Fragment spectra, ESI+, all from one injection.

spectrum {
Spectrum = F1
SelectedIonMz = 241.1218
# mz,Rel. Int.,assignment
197.0669,11,
196.0640,1000,C6H14NO4S+ (C2H7N lost)
}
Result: Ion formula probably C8H21N2O4S+. This scan alone may not settle the call. It comes off at 371 s. CE 30.

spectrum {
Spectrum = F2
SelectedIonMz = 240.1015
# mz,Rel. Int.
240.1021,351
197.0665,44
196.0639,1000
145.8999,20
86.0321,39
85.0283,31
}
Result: Formula candidates: C7H18N3O4S+ 0.42. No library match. It comes off at 375 s. CE 30.

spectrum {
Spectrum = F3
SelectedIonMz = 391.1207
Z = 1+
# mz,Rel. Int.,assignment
196.0638,1000,C6H14NO4S+
}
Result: [2M+H]+ of C6H13NO4S, probably MES, O=S(=O)(O)CCN1CCOCC1. Another ion of the same compound would help confirm this. It comes off at 371 s. CE 30.

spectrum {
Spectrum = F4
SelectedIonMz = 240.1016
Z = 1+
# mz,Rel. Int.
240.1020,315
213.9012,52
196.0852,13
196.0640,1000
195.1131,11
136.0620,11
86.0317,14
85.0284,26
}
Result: Formula candidates: C7H18N3O4S+ 0.75. The first would be C7H17N3O4S as [M+H]+. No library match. It comes off at 371 s. CE 30.

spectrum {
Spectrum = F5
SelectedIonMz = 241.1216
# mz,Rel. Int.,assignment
241.1218,11,C8H21N2O4S+ precursor
196.0640,1000,C6H14NO4S+ (C2H7N lost)
}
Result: Composition C8H21N2O4S+; not identified further. This scan alone may not settle the call. It comes off at 375 s. CE 30.

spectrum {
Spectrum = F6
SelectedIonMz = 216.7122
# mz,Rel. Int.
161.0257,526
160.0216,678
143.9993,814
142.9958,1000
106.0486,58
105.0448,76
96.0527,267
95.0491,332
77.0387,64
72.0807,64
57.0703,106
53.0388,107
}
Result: No formula scored well. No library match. It comes off at 374 s. CE 30.

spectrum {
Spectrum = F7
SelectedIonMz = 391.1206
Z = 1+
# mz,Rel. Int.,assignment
197.0670,935,C7H17O2S2+
196.0640,1000,C6H14NO4S+
}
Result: Ion formula probably C12H27N2O8S2+. It comes off at 374 s. CE 30.

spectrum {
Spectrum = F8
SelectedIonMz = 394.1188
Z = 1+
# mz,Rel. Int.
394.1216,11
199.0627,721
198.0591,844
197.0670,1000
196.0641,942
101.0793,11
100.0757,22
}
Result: No formula scored well. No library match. It comes off at 372 s. CE 30.

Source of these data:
Sample origin: Arabidopsis thaliana
MS platform: Thermo Q Exactive HF hybrid Orbitrap
This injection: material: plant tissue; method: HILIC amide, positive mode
Title: Arabidopsis Nit1 knockout metabolomics
Accession: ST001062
